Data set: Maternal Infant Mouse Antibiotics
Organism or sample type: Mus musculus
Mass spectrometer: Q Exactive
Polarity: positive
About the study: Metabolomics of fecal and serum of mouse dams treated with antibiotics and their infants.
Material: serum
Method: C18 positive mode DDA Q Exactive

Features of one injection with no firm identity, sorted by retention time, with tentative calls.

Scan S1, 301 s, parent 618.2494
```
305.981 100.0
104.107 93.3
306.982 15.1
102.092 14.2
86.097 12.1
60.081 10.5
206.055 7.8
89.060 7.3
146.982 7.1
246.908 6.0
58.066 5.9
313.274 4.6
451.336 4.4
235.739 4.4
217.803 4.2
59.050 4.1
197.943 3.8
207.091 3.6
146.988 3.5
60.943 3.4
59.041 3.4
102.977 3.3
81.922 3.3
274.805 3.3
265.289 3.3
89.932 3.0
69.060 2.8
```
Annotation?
Low-mass fragments fit 104.107 C5H14NO+, 102.092 C5H12NO+, 89.060 C4H9O2+, 86.097 C5H12N+, 60.081 C3H10N+, 58.066 C3H8N+. Commonly read as 104.107 (choline), though other structures fit.

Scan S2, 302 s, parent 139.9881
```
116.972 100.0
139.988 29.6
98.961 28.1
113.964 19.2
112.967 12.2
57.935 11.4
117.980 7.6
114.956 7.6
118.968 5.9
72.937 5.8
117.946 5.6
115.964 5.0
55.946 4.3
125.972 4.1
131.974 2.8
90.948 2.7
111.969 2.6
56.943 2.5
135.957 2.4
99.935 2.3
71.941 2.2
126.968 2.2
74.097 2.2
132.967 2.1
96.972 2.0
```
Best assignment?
Reads as inorganic or metal-containing ion.

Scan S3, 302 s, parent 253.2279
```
253.228 100.0 <C15H29N2O+ (precursor)>
210.222 43.4 <C14H28N+ (HNCO lost)>
169.134 10.0 <C9H17N2O+ (C6H12 lost)>
154.159 8.9 <C10H20N+ (C5H9NO lost)>
127.087 8.6 <C6H11N2O+>
95.086 7.2 <C7H11+>
84.081 6.8 <C5H10N+>
211.225 6.6
109.101 5.9 <C8H13+>
140.107 5.8 <C8H14NO+>
155.118 5.7 <C8H15N2O+ (C7H14 lost)>
83.086 4.2 <C6H11+>
193.195 4.0 <C14H25+ (CH4N2O lost)>
213.923 3.8
81.070 3.7 <C6H9+>
73.040 3.5 <C2H5N2O+>
163.076 3.0
197.164 3.0 <C11H21N2O+ (C4H8 lost)>
90.977 3.0
97.101 2.9 <C7H13+>
69.070 2.9 <C5H9+>
55.055 2.3 <C4H7+>
123.081 2.3 <C8H11O+>
184.888 2.3
170.137 2.2
198.788 2.2
135.133 2.2
123.117 2.1 <C9H15+>
247.791 2.1
126.128 2.1 <C8H16N+>
107.086 2.0 <C8H11+>
135.842 2.0
72.002 1.6
67.054 1.6
```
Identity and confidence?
Ion formula probably C15H29N2O+.

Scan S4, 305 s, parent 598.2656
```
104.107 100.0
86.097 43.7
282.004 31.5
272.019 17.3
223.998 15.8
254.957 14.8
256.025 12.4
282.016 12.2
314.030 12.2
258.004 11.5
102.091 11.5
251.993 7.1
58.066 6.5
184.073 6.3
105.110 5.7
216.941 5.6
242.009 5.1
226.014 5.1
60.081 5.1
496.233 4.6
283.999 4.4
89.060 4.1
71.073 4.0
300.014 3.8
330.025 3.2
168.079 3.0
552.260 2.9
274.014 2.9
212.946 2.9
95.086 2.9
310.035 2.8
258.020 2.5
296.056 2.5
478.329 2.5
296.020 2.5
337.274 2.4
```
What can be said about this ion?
Tentative formulas, best first: C32H40NO10+ (88% of fragment height). If right, neutral C32H39NO10, [M+H]+. Assuming C32H40NO10+: peaks explained: 496.233 C28H34NO7+, 314.030 C15H8NO7+, 104.107 C5H14NO+, 102.091 C5H12NO+, 89.060 C4H9O2+, 86.097 C5H12N+, 60.081 C3H10N+, 58.066 C3H8N+.

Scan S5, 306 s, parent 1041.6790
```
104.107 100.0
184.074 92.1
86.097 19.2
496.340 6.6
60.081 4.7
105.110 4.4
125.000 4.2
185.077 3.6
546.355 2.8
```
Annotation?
Ion formula probably C52H101N2O14P2+. What was isolated is the M+2 isotope of that ion.

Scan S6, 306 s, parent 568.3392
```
104.107 100.0 <C5H14NO+>
184.073 75.6 <C5H15NO4P+>
86.097 24.3 <C5H12N+>
146.982 11.6
509.264 5.4
125.000 4.8 <C2H6O4P+>
60.081 4.5 <C3H10N+>
105.110 4.4
```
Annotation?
Tentatively the lipid LPC 22:6 (C30H50NO7P, [M+H]+).

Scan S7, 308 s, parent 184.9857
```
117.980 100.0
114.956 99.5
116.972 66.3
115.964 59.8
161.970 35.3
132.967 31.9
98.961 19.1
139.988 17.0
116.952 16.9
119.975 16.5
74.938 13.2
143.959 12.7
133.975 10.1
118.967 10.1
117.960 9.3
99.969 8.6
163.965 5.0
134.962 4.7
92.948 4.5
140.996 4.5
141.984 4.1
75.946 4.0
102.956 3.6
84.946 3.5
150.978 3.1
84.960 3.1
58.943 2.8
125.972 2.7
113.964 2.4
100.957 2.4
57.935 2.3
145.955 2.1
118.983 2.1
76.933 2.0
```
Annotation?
Reads as inorganic or metal-containing ion.

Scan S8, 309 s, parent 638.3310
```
361.274 100.0 <C23H37O3+>
155.011 86.4 <C3H8O5P+>
95.086 61.7 <C7H11+>
269.227 61.3 <C20H29+>
81.070 59.3 <C6H9+>
98.984 55.7 <H4O4P+>
93.070 54.7 <C7H9+>
67.055 50.4 <C5H7+>
91.054 48.0 <C7H7+>
119.086 46.1 <C9H11+>
133.101 45.1 <C10H13+>
287.237 40.7 <C20H31O+>
105.070 39.0 <C8H9+>
203.180 34.7 <C15H23+>
79.054 33.4 <C6H7+>
107.086 30.5 <C8H11+>
362.277 28.6
129.055 28.5 <C6H9O3+>
131.086 24.2 <C10H11+>
121.101 23.6 <C9H13+>
185.133 22.5 <C14H17+>
171.117 22.1 <C13H15+>
147.117 20.5 <C11H15+>
97.065 19.7 <C6H9O+>
109.101 19.4 <C8H13+>
157.101 18.3 <C12H13+>
145.101 18.2 <C11H13+>
69.070 17.4 <C5H9+>
135.117 15.8 <C10H15+>
189.164 15.8 <C14H21+>
109.029 15.5 <C6H5O2+>
175.148 14.7 <C13H19+>
57.034 14.6 <C3H5O+>
159.117 13.6 <C12H15+>
161.133 12.9 <C12H17+>
104.107 12.9
```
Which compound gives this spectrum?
Tentatively the lipid LPI 20:4 (C29H49O12P, [M+NH4]+).

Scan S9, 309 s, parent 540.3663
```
104.107 100.0 <C5H14NO+>
184.074 59.8 <C5H15NO4P+>
86.097 15.9 <C5H12N+>
125.000 7.1 <C2H6O4P+>
60.081 4.8 <C3H10N+>
105.111 4.0
540.368 3.3 <C26H55NO8P+ (precursor)>
185.077 2.5
```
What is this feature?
Likely formula C26H54NO8P ([M+H]+, ion C26H55NO8P+). Likely class: Glycerophospholipids.

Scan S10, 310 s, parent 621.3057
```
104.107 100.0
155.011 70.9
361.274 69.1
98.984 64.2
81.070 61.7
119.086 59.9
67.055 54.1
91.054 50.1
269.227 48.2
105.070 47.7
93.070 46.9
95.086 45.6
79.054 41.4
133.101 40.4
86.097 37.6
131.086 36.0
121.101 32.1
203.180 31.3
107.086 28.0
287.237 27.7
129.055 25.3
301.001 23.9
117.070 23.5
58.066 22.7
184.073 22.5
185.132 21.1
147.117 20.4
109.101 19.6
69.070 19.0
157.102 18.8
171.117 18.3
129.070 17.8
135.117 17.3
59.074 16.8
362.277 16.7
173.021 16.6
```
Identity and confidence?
Low-mass fragments fit 171.117 C13H15+, 157.102 C12H13+, 147.117 C11H15+, 135.117 C10H15+, 133.101 C10H13+, 131.086 C10H11+, 129.070 C10H9+, 129.055 C6H9O3+, 121.101 C9H13+, 119.086 C9H11+, 117.070 C9H9+, 109.101 C8H13+, 107.086 C8H11+, 105.070 C8H9+, 104.107 C5H14NO+, 95.086 C7H11+, 93.070 C7H9+, 91.054 C7H7+, 86.097 C5H12N+, 81.070 C6H9+, 79.054 C6H7+, 69.070 C5H9+, 67.055 C5H7+, 58.066 C3H8N+. Commonly read as 104.107 (choline), 91.054 (benzyl or tropylium), though other structures fit.

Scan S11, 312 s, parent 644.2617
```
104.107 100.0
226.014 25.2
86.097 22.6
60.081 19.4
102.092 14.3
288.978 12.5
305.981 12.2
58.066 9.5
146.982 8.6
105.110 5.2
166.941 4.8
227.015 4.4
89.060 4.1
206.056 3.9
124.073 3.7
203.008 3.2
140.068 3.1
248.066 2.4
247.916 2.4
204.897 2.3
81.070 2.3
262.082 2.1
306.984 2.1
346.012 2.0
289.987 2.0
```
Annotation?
Low-mass fragments fit 104.107 C5H14NO+, 102.092 C5H12NO+, 86.097 C5H12N+, 60.081 C3H10N+. Commonly read as 104.107 (choline), 86.097 (leucine or isoleucine immonium), though other structures fit.

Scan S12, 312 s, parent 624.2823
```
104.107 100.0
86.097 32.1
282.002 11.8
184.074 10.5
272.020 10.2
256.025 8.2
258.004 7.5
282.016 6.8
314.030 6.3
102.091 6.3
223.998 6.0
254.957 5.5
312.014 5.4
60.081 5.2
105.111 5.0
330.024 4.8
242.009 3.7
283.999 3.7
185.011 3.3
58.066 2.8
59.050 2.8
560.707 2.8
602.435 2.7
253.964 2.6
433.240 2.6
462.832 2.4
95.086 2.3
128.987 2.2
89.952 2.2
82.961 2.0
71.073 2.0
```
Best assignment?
Low-mass fragments fit 104.107 C5H14NO+, 102.091 C5H12NO+, 86.097 C5H12N+, 60.081 C3H10N+. Commonly read as 104.107 (choline), though other structures fit.

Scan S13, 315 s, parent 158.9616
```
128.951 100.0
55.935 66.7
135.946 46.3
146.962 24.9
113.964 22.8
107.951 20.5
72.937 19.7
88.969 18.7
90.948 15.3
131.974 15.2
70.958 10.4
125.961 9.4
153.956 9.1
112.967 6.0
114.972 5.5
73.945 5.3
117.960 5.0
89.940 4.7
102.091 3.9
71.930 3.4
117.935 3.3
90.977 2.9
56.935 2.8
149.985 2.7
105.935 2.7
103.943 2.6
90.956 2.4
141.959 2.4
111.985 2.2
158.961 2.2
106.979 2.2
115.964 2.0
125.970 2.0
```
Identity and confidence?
Reads as inorganic or metal-containing ion.

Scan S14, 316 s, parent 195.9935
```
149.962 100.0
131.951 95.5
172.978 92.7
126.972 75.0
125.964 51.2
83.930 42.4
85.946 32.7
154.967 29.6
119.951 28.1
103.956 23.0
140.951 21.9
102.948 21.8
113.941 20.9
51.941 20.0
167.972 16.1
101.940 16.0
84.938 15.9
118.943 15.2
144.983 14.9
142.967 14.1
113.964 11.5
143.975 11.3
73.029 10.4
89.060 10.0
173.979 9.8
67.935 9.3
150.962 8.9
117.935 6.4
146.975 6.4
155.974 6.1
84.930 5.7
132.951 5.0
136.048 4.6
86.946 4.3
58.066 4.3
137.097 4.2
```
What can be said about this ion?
Reads as inorganic or metal-containing ion.

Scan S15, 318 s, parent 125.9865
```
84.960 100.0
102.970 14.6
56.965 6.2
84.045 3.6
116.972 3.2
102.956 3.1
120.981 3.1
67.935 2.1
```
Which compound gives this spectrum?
Probably not a sample metabolite as such: calcium adduct ion, CaC3H4NO2+.

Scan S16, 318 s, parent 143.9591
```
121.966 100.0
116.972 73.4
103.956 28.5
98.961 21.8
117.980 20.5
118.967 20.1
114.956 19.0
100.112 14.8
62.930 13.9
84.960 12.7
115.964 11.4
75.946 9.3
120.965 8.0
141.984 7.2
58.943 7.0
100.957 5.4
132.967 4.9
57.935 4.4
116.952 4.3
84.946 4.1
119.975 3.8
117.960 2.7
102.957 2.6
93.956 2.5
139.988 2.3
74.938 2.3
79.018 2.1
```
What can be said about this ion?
Reads as inorganic or metal-containing ion.
